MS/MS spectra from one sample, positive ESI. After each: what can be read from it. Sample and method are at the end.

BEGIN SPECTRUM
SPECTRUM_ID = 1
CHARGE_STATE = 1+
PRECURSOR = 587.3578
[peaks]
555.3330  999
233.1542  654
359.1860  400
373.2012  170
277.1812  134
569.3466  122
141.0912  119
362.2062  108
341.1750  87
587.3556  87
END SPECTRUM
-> Ion formula probably C34H51O8+. Elutes at 10.8 min.
Peaks:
  587.3556 = C34H51O8+ (precursor)
  569.3466 = C34H49O7+ (H2O lost)
  555.3330 = C33H47O7+ (CH4O lost)
  373.2012 = C22H29O5+
  359.1860 = C21H27O5+
  341.1750 = C21H25O4+
  233.1542 = C15H21O2+
  141.0912 = C8H13O2+

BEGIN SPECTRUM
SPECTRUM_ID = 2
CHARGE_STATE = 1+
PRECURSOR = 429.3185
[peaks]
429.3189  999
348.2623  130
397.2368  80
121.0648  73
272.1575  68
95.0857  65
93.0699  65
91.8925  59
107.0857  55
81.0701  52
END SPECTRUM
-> Ion formula probably C22H46NaO6+. Class: Organooxygen compounds. Another ion of the same compound would help confirm this. Elutes at 10.8 min.
Peaks:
  429.3189 = C22H46NaO6+ (precursor)
  121.0648 = C8H9O+
  107.0857 = C8H11+
  95.0857 = C7H11+
  93.0699 = C7H9+
  81.0701 = C6H9+

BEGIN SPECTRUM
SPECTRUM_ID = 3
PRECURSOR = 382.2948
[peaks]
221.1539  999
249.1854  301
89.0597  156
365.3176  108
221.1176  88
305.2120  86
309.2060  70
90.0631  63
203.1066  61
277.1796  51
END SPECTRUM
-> Ion C22H40NO4+, likely [M+NH4]+ of C22H36O4; structure open. Elutes at 10.8 min.
Peaks:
  309.2060 = C18H29O4+ (C4H11N lost)
  305.2120 = C19H29O3+ (C3H11NO lost)
  249.1854 = C16H25O2+
  221.1539 = C14H21O2+
  203.1066 = C13H15O2+

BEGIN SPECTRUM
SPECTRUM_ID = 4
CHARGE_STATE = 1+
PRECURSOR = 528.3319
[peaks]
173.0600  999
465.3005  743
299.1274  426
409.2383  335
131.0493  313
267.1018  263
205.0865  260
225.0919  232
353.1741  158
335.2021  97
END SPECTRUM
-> Candidate ion formulas, none certain: C31H46NO6+ 0.79. If C31H46NO6+: assigned ions: 465.3005 C30H41O4+, 409.2383 C26H33O4+, 353.1741 C22H25O4+, 299.1274 C18H19O4+, 267.1018 C17H15O3+, 225.0919 C15H13O2+, 205.0865 C12H13O3+, 173.0600 C11H9O2+, 131.0493 C9H7O+. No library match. Elutes at 10.8 min.

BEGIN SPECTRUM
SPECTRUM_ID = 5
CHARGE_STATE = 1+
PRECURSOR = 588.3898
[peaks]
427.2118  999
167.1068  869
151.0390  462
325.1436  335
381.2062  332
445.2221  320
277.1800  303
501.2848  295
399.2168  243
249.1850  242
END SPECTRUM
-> Ion formula probably C34H54NO7+. Elutes at 10.8 min.
Peaks:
  501.2848 = C29H41O7+ (C5H13N lost)
  445.2221 = C25H33O7+
  399.2168 = C24H31O5+
  277.1800 = C17H25O3+
  249.1850 = C16H25O2+
  167.1068 = C10H15O2+
  151.0390 = C8H7O3+

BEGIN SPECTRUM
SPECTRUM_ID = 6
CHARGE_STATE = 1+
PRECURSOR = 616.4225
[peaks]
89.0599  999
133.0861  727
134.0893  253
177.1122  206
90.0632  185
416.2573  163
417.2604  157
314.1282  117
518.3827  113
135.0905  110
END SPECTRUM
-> Low-mass fragments fit 133.0861 C6H13O3+, 89.0599 C4H9O2+. Formula: undetermined. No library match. Elutes at 10.9 min.

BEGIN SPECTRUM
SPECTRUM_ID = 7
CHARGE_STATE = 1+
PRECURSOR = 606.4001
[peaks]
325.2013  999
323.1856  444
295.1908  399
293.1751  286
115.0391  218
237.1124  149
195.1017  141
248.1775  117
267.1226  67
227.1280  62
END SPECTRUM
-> Ion formula probably C34H56NO8+. Another ion of the same compound would help confirm this. Elutes at 10.9 min.
Peaks:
  325.2013 = C18H29O5+
  323.1856 = C18H27O5+
  295.1908 = C17H27O4+
  293.1751 = C17H25O4+
  267.1226 = C14H19O5+
  248.1775 = C16H24O2+•
  237.1124 = C13H17O4+
  227.1280 = C12H19O4+
  195.1017 = C11H15O3+
  115.0391 = C5H7O3+

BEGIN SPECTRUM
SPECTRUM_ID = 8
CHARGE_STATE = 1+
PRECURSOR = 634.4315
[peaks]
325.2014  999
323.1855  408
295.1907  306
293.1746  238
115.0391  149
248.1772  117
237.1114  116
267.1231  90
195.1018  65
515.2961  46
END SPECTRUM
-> Ion formula probably C36H60NO8+. Elutes at 10.9 min.
Peaks:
  325.2014 = C18H29O5+
  323.1855 = C18H27O5+
  295.1907 = C17H27O4+
  293.1746 = C17H25O4+
  267.1231 = C14H19O5+
  248.1772 = C16H24O2+•
  237.1114 = C13H17O4+
  195.1018 = C11H15O3+
  115.0391 = C5H7O3+

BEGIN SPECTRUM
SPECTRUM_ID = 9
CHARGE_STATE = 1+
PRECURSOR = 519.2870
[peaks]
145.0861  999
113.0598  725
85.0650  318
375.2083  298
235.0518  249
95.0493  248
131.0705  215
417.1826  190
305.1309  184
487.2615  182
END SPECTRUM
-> Neutral losses: CH4O to 487.2615. Low-mass fragments fit 145.0861 C7H13O3+, 131.0705 C6H11O3+, 113.0598 C6H9O2+, 95.0493 C6H7O+, 85.0650 C5H9O+. Formula: undetermined. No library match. Elutes at 10.9 min.

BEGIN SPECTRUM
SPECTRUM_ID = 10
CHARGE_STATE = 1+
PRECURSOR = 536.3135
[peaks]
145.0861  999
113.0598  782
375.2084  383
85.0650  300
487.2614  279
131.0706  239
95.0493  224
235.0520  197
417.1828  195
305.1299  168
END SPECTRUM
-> Low-mass fragments fit 145.0861 C7H13O3+, 131.0706 C6H11O3+, 113.0598 C6H9O2+, 95.0493 C6H7O+, 85.0650 C5H9O+. Formula: undetermined. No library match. Elutes at 10.9 min.

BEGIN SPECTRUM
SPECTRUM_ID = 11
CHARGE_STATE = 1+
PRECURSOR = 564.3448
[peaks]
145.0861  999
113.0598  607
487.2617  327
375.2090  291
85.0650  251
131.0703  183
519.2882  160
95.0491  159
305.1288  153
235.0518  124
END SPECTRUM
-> Neutral losses: C2H7N to 519.2882. Low-mass fragments fit 145.0861 C7H13O3+, 131.0703 C6H11O3+, 113.0598 C6H9O2+, 95.0491 C6H7O+, 85.0650 C5H9O+. Formula: undetermined. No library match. Elutes at 10.9 min.

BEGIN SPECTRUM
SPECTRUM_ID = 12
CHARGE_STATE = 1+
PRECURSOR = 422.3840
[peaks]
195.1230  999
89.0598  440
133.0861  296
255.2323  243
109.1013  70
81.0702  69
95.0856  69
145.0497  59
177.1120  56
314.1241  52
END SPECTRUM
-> [M+NH4]+ of C23H48O5; a weak lead is 2-[2-[2-(2-pentadecoxyethoxy)ethoxy]ethoxy]ethanol, CCCCCCCCCCCCCCCOCCOCCOCCOCCO or something close to it. Elutes at 10.9 min.
Structure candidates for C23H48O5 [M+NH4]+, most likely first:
  2-[2-[2-(2-pentadecoxyethoxy)ethoxy]ethoxy]ethanol, CCCCCCCCCCCCCCCOCCOCCOCCOCCO (50%)
  CC(C)CCCC(C)CCCC(C)CCOCCOCCOCCOCCO (5%)
  something else (45%)
Peaks:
  195.1230 = C8H19O5+
  109.1013 = C8H13+
  95.0856 = C7H11+
  81.0702 = C6H9+

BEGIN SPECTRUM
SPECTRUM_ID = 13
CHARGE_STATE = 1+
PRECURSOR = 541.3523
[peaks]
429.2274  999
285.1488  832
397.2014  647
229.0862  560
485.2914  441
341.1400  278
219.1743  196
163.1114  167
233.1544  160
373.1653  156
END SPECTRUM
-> Ion C33H49O6+, likely [M+H]+ of C33H48O6; structure open. Elutes at 11.0 min.
Peaks:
  485.2914 = C29H41O6+ (C4H8 lost)
  429.2274 = C25H33O6+
  397.2014 = C24H29O5+
  373.1653 = C21H25O6+
  285.1488 = C18H21O3+
  233.1544 = C15H21O2+
  229.0862 = C14H13O3+
  219.1743 = C15H23O+
  163.1114 = C11H15O+

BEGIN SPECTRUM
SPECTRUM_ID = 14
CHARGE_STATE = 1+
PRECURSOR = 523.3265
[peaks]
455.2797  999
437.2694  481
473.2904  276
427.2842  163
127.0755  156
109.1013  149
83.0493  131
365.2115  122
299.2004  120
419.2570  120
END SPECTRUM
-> Ion C29H47O8+, likely [M+H]+ of C29H46O8; structure open. Elutes at 11.0 min.
Peaks:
  473.2904 = C28H41O6+ (CH6O2 lost)
  455.2797 = C28H39O5+ (CH8O3 lost)
  437.2694 = C28H37O4+ (CH10O4 lost)
  427.2842 = C27H39O4+ (C2H8O4 lost)
  299.2004 = C20H27O2+
  127.0755 = C7H11O2+
  109.1013 = C8H13+
  83.0493 = C5H7O+

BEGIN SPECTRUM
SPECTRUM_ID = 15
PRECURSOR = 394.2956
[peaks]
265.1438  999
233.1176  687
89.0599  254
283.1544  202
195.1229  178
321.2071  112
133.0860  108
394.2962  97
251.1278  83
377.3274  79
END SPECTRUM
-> Ion C23H40NO4+, likely [M+NH4]+ of C23H36O4; structure open. This scan alone may not settle the call. Elutes at 11.0 min.
Peaks:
  394.2962 = C23H40NO4+ (precursor)
  321.2071 = C19H29O4+ (C4H11N lost)
  265.1438 = C15H21O4+
  251.1278 = C14H19O4+

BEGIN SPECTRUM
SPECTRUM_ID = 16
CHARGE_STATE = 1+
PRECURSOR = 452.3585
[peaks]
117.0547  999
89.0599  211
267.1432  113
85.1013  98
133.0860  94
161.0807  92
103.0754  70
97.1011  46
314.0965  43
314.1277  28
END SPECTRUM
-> [M+NH4]+ of C23H46O7; a weak lead is CCCCCCCCCCCCOCCOCCOCCOCCOCC(=O)OC or something close to it. Class: Carboxylic acids and derivatives. Elutes at 11.0 min.
Structure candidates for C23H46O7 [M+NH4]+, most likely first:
  CCCCCCCCCCCCOCCOCCOCCOCCOCC(=O)OC (60%)
  something else (40%)
Peaks:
  267.1432 = C11H23O7+
  161.0807 = C7H13O4+
  133.0860 = C6H13O3+
  117.0547 = C5H9O3+
  103.0754 = C5H11O2+
  97.1011 = C7H13+
  89.0599 = C4H9O2+
  85.1013 = C6H13+

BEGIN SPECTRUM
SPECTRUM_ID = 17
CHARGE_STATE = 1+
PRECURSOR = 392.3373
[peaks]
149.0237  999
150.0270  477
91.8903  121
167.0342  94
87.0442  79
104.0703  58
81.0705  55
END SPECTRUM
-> Low-mass fragments fit 104.0703 C4H10NO2+, 87.0442 C4H7O2+. Formula: undetermined. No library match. Elutes at 11.1 min.

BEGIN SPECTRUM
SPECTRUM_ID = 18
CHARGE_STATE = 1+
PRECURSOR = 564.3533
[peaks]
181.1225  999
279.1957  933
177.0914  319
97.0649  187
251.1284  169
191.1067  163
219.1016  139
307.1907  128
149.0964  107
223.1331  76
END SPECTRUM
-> Ion C31H50NO8+, likely [M+NH4]+ of C31H46O8; structure open. Elutes at 11.1 min.
Peaks:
  307.1907 = C18H27O4+
  279.1957 = C17H27O3+
  251.1284 = C14H19O4+
  223.1331 = C13H19O3+
  219.1016 = C13H15O3+
  191.1067 = C12H15O2+
  181.1225 = C11H17O2+
  177.0914 = C11H13O2+
  149.0964 = C10H13O+
  97.0649 = C6H9O+

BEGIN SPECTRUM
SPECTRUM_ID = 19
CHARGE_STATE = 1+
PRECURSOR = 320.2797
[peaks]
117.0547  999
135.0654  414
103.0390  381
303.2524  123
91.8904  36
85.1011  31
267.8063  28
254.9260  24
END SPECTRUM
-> [M+NH4]+ of C17H34O4; a weak lead is methyl 2-(2-dodecoxyethoxy)acetate, CCCCCCCCCCCCOCCOCC(=O)OC or something close to it. Elutes at 11.1 min.
Structure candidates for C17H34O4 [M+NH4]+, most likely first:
  methyl 2-(2-dodecoxyethoxy)acetate, CCCCCCCCCCCCOCCOCC(=O)OC (42%)
  something else (58%)
Peaks:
  303.2524 = C17H35O4+ (NH3 lost)
  135.0654 = C5H11O4+
  117.0547 = C5H9O3+
  103.0390 = C4H7O3+

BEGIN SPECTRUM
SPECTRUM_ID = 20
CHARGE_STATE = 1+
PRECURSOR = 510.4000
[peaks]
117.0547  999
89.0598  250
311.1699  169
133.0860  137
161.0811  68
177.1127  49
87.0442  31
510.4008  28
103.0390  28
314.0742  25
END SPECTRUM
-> [M+NH4]+ of C26H52O8; a weak lead is CCCCCCCCCCCCCOCCOCCOCCOCCOCCOCC(=O)OC or something close to it. Class: Carboxylic acids and derivatives. Elutes at 11.1 min.
Structure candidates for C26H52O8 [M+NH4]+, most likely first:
  CCCCCCCCCCCCCOCCOCCOCCOCCOCCOCC(=O)OC (52%)
  something else (48%)
Peaks:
  510.4008 = C26H56NO8+ (precursor)
  311.1699 = C13H27O8+
  177.1127 = C8H17O4+
  161.0811 = C7H13O4+
  133.0860 = C6H13O3+
  117.0547 = C5H9O3+
  89.0598 = C4H9O2+

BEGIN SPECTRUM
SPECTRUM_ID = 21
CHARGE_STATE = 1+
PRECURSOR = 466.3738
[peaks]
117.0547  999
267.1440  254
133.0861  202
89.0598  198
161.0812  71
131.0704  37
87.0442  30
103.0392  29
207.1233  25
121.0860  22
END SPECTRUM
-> [M+NH4]+ of C24H48O7; a weak lead is CCCCCCCCCCCCCOCCOCCOCCOCCOCC(=O)OC or something close to it. Class: Carboxylic acids and derivatives. Elutes at 11.1 min.
Structure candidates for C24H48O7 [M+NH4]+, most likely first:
  CCCCCCCCCCCCCOCCOCCOCCOCCOCC(=O)OC (62%)
  something else (38%)
Peaks:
  267.1440 = C11H23O7+
  161.0812 = C7H13O4+
  117.0547 = C5H9O3+

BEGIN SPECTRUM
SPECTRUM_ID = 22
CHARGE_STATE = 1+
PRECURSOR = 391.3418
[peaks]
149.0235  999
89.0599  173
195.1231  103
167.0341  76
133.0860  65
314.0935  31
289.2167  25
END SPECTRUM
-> Ion formula probably C22H47O5+. Elutes at 11.1 min.

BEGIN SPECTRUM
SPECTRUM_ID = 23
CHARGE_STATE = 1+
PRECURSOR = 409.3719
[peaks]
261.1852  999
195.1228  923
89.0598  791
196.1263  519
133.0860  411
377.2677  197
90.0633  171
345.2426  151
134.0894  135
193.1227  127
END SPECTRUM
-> Low-mass fragments fit 133.0860 C6H13O3+, 89.0598 C4H9O2+. Formula: undetermined. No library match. Elutes at 11.2 min.

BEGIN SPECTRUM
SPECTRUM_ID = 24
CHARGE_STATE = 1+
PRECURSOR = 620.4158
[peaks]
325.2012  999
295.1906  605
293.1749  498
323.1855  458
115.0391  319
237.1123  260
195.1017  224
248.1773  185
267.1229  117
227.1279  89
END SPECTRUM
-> Ion C35H58NO8+, likely [M+NH4]+ of C35H54O8; structure open. Elutes at 11.2 min.
Peaks:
  325.2012 = C18H29O5+
  323.1855 = C18H27O5+
  295.1906 = C17H27O4+
  293.1749 = C17H25O4+
  267.1229 = C14H19O5+
  248.1773 = C16H24O2+•
  237.1123 = C13H17O4+
  227.1279 = C12H19O4+
  195.1017 = C11H15O3+
  115.0391 = C5H7O3+

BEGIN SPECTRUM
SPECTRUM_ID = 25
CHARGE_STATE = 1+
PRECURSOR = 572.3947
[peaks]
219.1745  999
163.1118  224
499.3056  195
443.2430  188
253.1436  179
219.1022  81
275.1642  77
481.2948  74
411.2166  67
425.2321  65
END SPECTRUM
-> Ion C34H54NO6+, likely [M+NH4]+ of C34H50O6; structure open. Class: Benzene and substituted derivatives. Elutes at 11.2 min.
Peaks:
  499.3056 = C30H43O6+ (C4H11N lost)
  443.2430 = C26H35O6+
  275.1642 = C17H23O3+
  253.1436 = C14H21O4+
  219.1745 = C15H23O+
  219.1022 = C13H15O3+
  163.1118 = C11H15O+

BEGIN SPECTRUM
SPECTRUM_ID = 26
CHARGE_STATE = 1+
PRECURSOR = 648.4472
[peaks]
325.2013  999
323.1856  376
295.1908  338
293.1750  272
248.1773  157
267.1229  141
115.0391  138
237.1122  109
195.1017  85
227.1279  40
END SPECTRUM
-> Candidate ion formulas, none certain: C37H62NO8+ 0.84. If C37H62NO8+: peaks explained: 325.2013 C18H29O5+, 323.1856 C18H27O5+, 295.1908 C17H27O4+, 293.1750 C17H25O4+, 267.1229 C14H19O5+, 237.1122 C13H17O4+, 195.1017 C11H15O3+, 115.0391 C5H7O3+. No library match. Elutes at 11.2 min.

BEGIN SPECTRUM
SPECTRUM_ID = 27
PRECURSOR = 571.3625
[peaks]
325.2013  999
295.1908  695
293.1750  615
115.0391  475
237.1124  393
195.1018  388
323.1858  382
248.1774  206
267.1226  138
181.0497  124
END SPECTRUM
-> Ion C34H51O7+, likely [M+H]+ of C34H50O7; structure open. Elutes at 11.2 min.
Peaks:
  325.2013 = C18H29O5+
  323.1858 = C18H27O5+
  295.1908 = C17H27O4+
  293.1750 = C17H25O4+
  267.1226 = C14H19O5+
  248.1774 = C16H24O2+•
  237.1124 = C13H17O4+
  195.1018 = C11H15O3+
  181.0497 = C9H9O4+
  115.0391 = C5H7O3+

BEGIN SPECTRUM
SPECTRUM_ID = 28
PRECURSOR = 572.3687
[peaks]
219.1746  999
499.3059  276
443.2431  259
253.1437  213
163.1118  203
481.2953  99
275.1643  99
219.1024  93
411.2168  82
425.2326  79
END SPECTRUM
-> Ion formula probably C34H51O7+. The selected precursor is its M+1 isotope peak. Elutes at 11.2 min.

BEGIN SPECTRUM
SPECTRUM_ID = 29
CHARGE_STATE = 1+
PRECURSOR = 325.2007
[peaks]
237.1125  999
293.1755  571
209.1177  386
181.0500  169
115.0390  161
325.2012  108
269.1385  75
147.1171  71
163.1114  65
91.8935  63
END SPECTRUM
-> Neutral losses: CH4O to 293.1755. Candidate ion formulas, none certain: C18H29O5+ 0.67. If C18H29O5+: peaks explained: 293.1755 C17H25O4+, 269.1385 C14H21O5+, 237.1125 C13H17O4+, 209.1177 C12H17O3+, 181.0500 C9H9O4+, 163.1114 C11H15O+, 147.1171 C11H15+, 115.0390 C5H7O3+. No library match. Elutes at 11.2 min.

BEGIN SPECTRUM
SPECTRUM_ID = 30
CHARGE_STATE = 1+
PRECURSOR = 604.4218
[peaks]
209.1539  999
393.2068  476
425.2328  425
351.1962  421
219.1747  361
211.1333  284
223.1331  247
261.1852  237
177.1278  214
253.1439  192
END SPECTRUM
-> Ion formula probably C35H58NO7+. Elutes at 11.4 min.
Peaks:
  261.1852 = C17H25O2+
  253.1439 = C14H21O4+
  223.1331 = C13H19O3+
  219.1747 = C15H23O+
  211.1333 = C12H19O3+
  209.1539 = C13H21O2+
  177.1278 = C12H17O+

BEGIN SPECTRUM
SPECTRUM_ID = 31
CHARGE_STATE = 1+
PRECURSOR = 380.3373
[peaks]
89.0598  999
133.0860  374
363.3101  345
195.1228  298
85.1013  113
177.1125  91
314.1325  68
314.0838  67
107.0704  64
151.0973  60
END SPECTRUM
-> [M+NH4]+ of C20H42O5; a weak lead is 3,6,9,12-Tetraoxatetracosan-1-ol, CCCCCCCCCCCCOCCOCCOCCOCCO or something close to it. Class: Organooxygen compounds. Elutes at 11.9 min.
Structure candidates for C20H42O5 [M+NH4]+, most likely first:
  3,6,9,12-Tetraoxatetracosan-1-ol, CCCCCCCCCCCCOCCOCCOCCOCCO (61%)
  2-[2-[2-[2-(3-methylundecoxy)ethoxy]ethoxy]ethoxy]ethanol, CCCCCCCCC(C)CCOCCOCCOCCOCCO (6%)
  something else (33%)
Peaks:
  363.3101 = C20H43O5+ (NH3 lost)
  195.1228 = C8H19O5+
  151.0973 = C6H15O4+
  107.0704 = C4H11O3+
  85.1013 = C6H13+

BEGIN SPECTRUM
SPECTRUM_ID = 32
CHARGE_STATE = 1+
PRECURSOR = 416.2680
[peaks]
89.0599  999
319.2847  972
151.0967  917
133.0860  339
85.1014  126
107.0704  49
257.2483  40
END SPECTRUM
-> [M+NH4]+ of C18H38O7S; probably 2-[2-(2-dodecoxyethoxy)ethoxy]ethyl hydrogen sulfate, CCCCCCCCCCCCOCCOCCOCCOS(=O)(=O)O or a near isomer. Elutes at 11.9 min.
Structure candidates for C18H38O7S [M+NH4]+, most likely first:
  2-[2-(2-dodecoxyethoxy)ethoxy]ethyl hydrogen sulfate, CCCCCCCCCCCCOCCOCCOCCOS(=O)(=O)O (70%)
  something else (30%)
Peaks:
  319.2847 = C18H39O4+ (H3NO3S lost)
  151.0967 = C6H15O4+
  133.0860 = C6H13O3+
  107.0704 = C4H11O3+
  89.0599 = C4H9O2+
  85.1014 = C6H13+

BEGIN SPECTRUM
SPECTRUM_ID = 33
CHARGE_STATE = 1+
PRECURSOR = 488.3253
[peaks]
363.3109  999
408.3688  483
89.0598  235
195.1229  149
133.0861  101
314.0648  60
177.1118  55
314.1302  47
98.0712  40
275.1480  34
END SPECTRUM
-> Neutral losses: SO3 to 408.3688. Low-mass fragments fit 133.0861 C6H13O3+, 89.0598 C4H9O2+. Formula: undetermined. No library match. Elutes at 11.9 min.

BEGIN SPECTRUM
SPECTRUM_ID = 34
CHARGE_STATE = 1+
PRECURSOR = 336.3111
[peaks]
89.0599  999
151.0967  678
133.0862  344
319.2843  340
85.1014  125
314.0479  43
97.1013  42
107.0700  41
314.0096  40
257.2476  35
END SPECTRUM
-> [M+NH4]+ of C18H38O4; probably Triethylene Glycol Monododecyl Ether, CCCCCCCCCCCCOCCOCCOCCO or a near isomer. Class: Organooxygen compounds. Elutes at 12.0 min.
Structure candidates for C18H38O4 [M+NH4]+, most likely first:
  Triethylene Glycol Monododecyl Ether, CCCCCCCCCCCCOCCOCCOCCO (72%)
  2-[2-[2-(10-methylundecoxy)ethoxy]ethoxy]ethanol, CC(C)CCCCCCCCCOCCOCCOCCO (6%)
  2-[2-[2-(3-methylundecoxy)ethoxy]ethoxy]ethanol, CCCCCCCCC(C)CCOCCOCCOCCO (5%)
  2-[2-[2-(9-methylundecoxy)ethoxy]ethoxy]ethanol, CCC(C)CCCCCCCCOCCOCCOCCO (4%)
  2-[2-[2-(5-methylundecoxy)ethoxy]ethoxy]ethanol, CCCCCCC(C)CCCCOCCOCCOCCO (3%)
  something else (10%)
Peaks:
  319.2843 = C18H39O4+ (NH3 lost)
  151.0967 = C6H15O4+
  107.0700 = C4H11O3+
  97.1013 = C7H13+
  85.1014 = C6H13+

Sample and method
Source given for the study: Ocean Environmental Samples
Acquired on: Q Exactive
Sample metadata: method: Q Exactive LC-MS
Project: 220420 PlumesBlooms EnvMetabOrbi
Accession: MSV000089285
